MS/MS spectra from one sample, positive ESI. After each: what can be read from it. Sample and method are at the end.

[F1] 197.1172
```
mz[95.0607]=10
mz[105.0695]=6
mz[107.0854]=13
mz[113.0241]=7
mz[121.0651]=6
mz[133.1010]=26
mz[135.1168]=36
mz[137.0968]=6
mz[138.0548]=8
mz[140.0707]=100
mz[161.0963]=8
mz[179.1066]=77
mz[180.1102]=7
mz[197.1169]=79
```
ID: Likely Loliolide, CC1(C)CC(O)CC2(C)OC(=O)C=C12 (C11H16O3, [M+H]+). Retention time: 12.0 min.
Ranked candidates for C11H16O3 [M+H]+: Loliolide, CC1(C)CC(O)CC2(C)OC(=O)C=C12: 72% | 9-ethyl-9-hydroxy-4-oxatricyclo[5.2.1.02,6]decan-3-one, CCC1(O)CC2CC1C1C(=O)OCC21: 5% | 8-ethyl-8-hydroxy-4-oxatricyclo[5.2.1.02,6]decan-3-one, CCC1(O)CC2CC1C1COC(=O)C21: 5% | 1-ethyl-9-hydroxy-4-oxatricyclo[5.2.1.02,6]decan-3-one, CCC12CC(CC1O)C1COC(=O)C12: 3% | something else: 15%
Fragment ions: 197.1169 precursor | 179.1066 C11H15O2+ loss of H2O | 161.0963 C11H13O+ loss of 2 H2O | 137.0968 C9H13O+ loss of C2H4O2 | 135.1168 C10H15+ loss of CH2O3 | 133.1010 C10H13+ loss of CH2O2 + H2O | 121.0651 C8H9O+ loss of C3H8O2 | 113.0241 C5H5O3+ loss of C6H12 | 107.0854 C8H11+ loss of C3H6O3 | 105.0695 C8H9+ loss of C3H8O3

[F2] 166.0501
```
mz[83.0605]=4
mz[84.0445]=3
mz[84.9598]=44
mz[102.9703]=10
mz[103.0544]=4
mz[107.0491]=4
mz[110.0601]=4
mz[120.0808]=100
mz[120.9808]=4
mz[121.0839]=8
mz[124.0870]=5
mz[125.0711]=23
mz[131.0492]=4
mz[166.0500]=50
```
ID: Tentative composition C8H8NO3+. Some main peaks are unassigned, so the spectrum may be mixed. Retention time: 12.1 min.

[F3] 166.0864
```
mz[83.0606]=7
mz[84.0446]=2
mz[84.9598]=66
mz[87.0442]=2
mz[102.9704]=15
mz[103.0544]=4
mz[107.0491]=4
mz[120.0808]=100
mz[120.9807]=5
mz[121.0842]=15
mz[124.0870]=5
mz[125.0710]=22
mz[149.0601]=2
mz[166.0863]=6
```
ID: [M+H]+ of C9H11NO2; a weak lead is Phenylalanine, NC(Cc1ccccc1)C(=O)O or something close to it. Retention time: 12.1 min.

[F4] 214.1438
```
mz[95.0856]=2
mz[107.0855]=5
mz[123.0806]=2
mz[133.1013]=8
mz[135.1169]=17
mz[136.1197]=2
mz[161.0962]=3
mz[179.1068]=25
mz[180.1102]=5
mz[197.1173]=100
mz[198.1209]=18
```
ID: Likely Loliolide, CC1(C)CC(O)CC2(C)OC(=O)C=C12 (C11H16O3, [M+NH4]+). Retention time: 12.1 min.
Ranked candidates for C11H16O3 [M+NH4]+: Loliolide, CC1(C)CC(O)CC2(C)OC(=O)C=C12: 75% | 8-hydroxy-5,5-dimethyl-4-oxatricyclo[5.2.1.02,6]decan-3-one, CC1(C)OC(=O)C2C3CC(O)C(C3)C21: 7% | something else: 18%
Fragment ions: 197.1173 C11H17O3+ loss of NH3 | 179.1068 C11H15O2+ loss of H2O + NH3 | 135.1169 C10H15+ loss of CH5NO3 | 133.1013 C10H13+ loss of CH7NO3 | 107.0855 C8H11+ loss of C3H9NO3

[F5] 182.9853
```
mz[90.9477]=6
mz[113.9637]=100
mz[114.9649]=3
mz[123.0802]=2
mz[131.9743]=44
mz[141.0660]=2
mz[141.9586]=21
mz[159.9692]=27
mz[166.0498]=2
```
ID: Reads as inorganic or metal-containing ion. Retention time: 12.1 min.

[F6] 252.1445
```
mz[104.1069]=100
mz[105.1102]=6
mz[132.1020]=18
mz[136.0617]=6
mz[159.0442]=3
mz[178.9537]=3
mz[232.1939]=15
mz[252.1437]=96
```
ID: C10H22NO6+; most likely C10H22NO6 as [M]+. No structure assigned. Retention time: 12.1 min.
Ranked candidates for C10H22NO6 [M]+: C[N+](C)(C)CCOC(=O)C(O)C(O)C(O)CO (in silico): 20% | something else: 80%
Fragment ions: 252.1437 precursor | 132.1020 C6H14NO2+ loss of C4H8O4 | 104.1069 C5H14NO+ loss of C5H8O5

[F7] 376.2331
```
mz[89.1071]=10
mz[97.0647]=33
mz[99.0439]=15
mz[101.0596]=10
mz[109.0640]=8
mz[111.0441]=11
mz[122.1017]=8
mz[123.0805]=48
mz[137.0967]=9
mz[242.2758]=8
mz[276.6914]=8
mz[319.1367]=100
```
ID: Tentative composition C18H34NO7+. The call may need more than this one scan. Retention time: 12.1 min.
Fragment ions: 137.0967 C9H13O+ | 123.0805 C8H11O+ | 111.0441 C6H7O2+ | 109.0640 C7H9O+ | 101.0596 C5H9O2+ | 99.0439 C5H7O2+ | 97.0647 C6H9O+

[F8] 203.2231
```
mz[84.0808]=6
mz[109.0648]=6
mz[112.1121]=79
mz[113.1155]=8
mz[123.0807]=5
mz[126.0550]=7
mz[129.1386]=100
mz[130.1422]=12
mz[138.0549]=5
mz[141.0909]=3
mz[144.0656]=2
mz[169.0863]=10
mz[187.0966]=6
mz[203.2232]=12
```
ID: Likely Spermine, NCCCNCCCCNCCCN (C10H26N4, [M+H]+). Retention time: 12.1 min.
Ranked candidates for C10H26N4 [M+H]+: Spermine, NCCCNCCCCNCCCN: 82% | something else: 18%
Fragment ions: 203.2232 precursor | 129.1386 C7H17N2+ (piece *CCCCNCCCN) | 84.0808 C5H10N+ loss of C5H17N3

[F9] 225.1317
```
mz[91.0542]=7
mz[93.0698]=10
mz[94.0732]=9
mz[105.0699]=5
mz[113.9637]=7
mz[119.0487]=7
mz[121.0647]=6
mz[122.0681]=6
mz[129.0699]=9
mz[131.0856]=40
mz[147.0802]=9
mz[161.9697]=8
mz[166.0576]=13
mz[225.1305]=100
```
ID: Tentative composition C12H18NO3+. The selected precursor is its M+1 isotope peak. Retention time: 12.2 min.

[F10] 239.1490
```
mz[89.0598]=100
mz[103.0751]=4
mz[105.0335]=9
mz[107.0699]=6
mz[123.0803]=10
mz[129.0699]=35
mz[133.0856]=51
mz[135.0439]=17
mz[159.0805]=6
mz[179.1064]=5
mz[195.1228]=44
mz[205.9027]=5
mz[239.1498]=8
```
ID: Likely pentaethylene glycol, OCCOCCOCCOCCOCCO (C10H22O6, [M+H]+). Retention time: 12.2 min.
Ranked candidates for C10H22O6 [M+H]+: pentaethylene glycol, OCCOCCOCCOCCOCCO: 82% | something else: 18%
Fragment ions: 239.1498 precursor | 195.1228 C8H19O5+ loss of C2H4O | 133.0856 C6H13O3+ (piece *CCOCCOCCO) | 123.0803 C8H11O+ loss of C2H12O5 | 107.0699 C4H11O3+ (piece *OCCOCCO) | 105.0335 C7H5O+ loss of C3H18O5 | 103.0751 C5H11O2+ loss of C5H12O4 | 89.0598 C4H9O2+ (piece *CCOCCO)

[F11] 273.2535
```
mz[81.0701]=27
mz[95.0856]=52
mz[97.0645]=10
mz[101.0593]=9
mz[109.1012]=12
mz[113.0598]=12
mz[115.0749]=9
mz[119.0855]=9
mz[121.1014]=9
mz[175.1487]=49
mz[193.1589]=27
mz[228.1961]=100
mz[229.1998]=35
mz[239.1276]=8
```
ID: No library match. Formula candidates: C15H33N2O2+ (score 0.11, explains 61%). Mass differences fit C2H7N to 228.1961. Small ions: 109.1012 C8H13+, 95.0856 C7H11+, 81.0701 C6H9+. Retention time: 12.2 min.

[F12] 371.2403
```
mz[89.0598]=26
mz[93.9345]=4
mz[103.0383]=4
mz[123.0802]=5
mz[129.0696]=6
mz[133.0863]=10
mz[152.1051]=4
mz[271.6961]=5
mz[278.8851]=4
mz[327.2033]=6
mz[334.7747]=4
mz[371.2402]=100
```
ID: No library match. Formula: undetermined. Small ions: 133.0863 C6H13O3+, 129.0696 C10H9+, 103.0383 C4H7O3+, 89.0598 C4H9O2+. Commonly read as 133.0863 (polyethylene glycol unit), 89.0598 (polyethylene glycol unit), though other structures fit. Retention time: 12.2 min.

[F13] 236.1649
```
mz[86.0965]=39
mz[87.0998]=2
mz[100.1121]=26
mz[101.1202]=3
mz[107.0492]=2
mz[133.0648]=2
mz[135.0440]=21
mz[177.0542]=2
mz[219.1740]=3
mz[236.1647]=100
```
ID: Tentatively (4-carboxyphenyl)methyl-triethylazanium, CC[N+](CC)(CC)Cc1ccc(C(=O)O)cc1 (C14H22NO2, [M]+). Retention time: 12.3 min.
Ranked candidates for C14H22NO2 [M]+: (4-carboxyphenyl)methyl-triethylazanium, CC[N+](CC)(CC)Cc1ccc(C(=O)O)cc1: 51% | something else: 49%
Fragment ions: 236.1647 precursor | 135.0440 C8H7O2+ loss of C6H15N | 133.0648 C9H9O+ loss of C5H13NO | 107.0492 C7H7O+ loss of C7H15NO | 100.1121 C6H14N+ loss of C8H8O2 | 86.0965 C5H12N+ loss of C9H10O2

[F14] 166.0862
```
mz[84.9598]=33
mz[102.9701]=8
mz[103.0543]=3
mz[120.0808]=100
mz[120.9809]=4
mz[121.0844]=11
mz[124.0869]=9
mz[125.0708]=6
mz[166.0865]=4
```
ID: [M+H]+ of C9H11NO2; a weak lead is Phenylalanine, NC(Cc1ccccc1)C(=O)O or something close to it. Retention time: 12.4 min.
Ranked candidates for C9H11NO2 [M+H]+: Phenylalanine, NC(Cc1ccccc1)C(=O)O: 45% | something else: 55%
Fragment ions: 166.0865 precursor | 120.0808 C8H10N+ loss of CH2O2

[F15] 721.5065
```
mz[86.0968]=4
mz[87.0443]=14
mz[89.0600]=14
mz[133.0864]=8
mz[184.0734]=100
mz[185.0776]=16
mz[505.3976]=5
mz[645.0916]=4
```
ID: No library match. Formula: undetermined. Small ions: 133.0864 C6H13O3+, 89.0600 C4H9O2+, 87.0443 C4H7O2+. Retention time: 12.5 min.

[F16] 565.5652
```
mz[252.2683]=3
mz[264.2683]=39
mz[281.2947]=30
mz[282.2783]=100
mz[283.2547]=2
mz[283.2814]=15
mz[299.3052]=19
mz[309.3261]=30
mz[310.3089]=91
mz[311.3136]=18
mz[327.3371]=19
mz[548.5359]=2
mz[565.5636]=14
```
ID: [M+H]+ of C36H72N2O2; a weak lead is N-[2-(hexadecanoylamino)ethyl]octadecanamide, CCCCCCCCCCCCCCCCCC(=O)NCCNC(=O)CCCCCCCCCCCCCCC or something close to it. Retention time: 12.6 min.
Ranked candidates for C36H72N2O2 [M+H]+: N-[2-(hexadecanoylamino)ethyl]octadecanamide, CCCCCCCCCCCCCCCCCC(=O)NCCNC(=O)CCCCCCCCCCCCCCC: 43% | something else: 57%
Fragment ions: 565.5636 precursor | 327.3371 C20H43N2O+ | 310.3089 C20H40NO+ | 309.3261 C20H41N2+ | 299.3052 C18H39N2O+ | 282.2783 C18H36NO+ | 281.2947 C18H37N2+ | 264.2683 C18H34N+

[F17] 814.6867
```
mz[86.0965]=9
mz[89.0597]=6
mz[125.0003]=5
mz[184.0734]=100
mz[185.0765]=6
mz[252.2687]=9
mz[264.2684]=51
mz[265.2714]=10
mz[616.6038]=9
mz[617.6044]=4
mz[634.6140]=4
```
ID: Tentatively the lipid SM 42:2;O2 (C47H93N2O6P, [M+H]+). The selected precursor is its M+1 isotope peak. Retention time: 12.6 min.

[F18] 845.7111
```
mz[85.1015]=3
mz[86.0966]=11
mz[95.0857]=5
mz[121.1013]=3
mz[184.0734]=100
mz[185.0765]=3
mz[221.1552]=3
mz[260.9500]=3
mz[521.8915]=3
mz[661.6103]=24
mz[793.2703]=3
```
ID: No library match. Formula: undetermined. Small ions: 95.0857 C7H11+, 86.0966 C5H12N+. Retention time: 12.8 min.

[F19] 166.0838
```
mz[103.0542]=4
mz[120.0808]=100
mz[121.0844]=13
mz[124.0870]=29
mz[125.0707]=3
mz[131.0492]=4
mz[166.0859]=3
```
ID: Ion formula C9H12NO2+; adduct and structure open. Retention time: 13.0 min.
Ranked candidates: Cinnamic acid, O=C(O)C=Cc1ccccc1 as [M+NH4]+: 30% | Phenylalanine, NC(Cc1ccccc1)C(=O)O as [M+H]+: 8% | something else: 62%
Fragment ions: 166.0859 precursor | 131.0492 C9H7O+ loss of H2O + NH3 | 120.0808 C8H10N+ loss of CH2O2 | 103.0542 C8H7+ loss of CH5NO2

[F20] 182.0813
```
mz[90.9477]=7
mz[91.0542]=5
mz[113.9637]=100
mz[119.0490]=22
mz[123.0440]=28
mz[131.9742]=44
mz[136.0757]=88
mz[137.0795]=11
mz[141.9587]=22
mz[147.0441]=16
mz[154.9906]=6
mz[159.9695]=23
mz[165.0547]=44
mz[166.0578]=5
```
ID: Ion formula C9H12NO3+; adduct and structure open. Some main peaks are unassigned, so the spectrum may be mixed. Retention time: 13.0 min.

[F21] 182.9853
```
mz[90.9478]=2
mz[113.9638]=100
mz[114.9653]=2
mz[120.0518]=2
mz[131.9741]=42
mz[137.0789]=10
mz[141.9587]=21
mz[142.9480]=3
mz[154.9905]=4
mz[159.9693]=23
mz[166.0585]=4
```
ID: Reads as inorganic or metal-containing ion. Retention time: 13.0 min.

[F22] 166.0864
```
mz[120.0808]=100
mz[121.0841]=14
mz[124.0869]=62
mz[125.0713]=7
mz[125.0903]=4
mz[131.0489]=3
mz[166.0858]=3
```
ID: [M+H]+ of C9H11NO2; a weak lead is Phenylalanine, NC(Cc1ccccc1)C(=O)O or something close to it. Retention time: 13.5 min.
Ranked candidates for C9H11NO2 [M+H]+: Phenylalanine, NC(Cc1ccccc1)C(=O)O: 47% | something else: 53%
Fragment ions: 166.0858 precursor | 120.0808 C8H10N+ loss of CH2O2

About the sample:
Sample origin: Homo sapiens
Instrument: Q Exactive
Aspergillus reads: absent
Extract: methanol, then water/methanol 4:1
Method: HILIC positive DDA Q Exactive
Clinical group: cystic fibrosis
Material: sputum
Treatment: tobramycin
Title: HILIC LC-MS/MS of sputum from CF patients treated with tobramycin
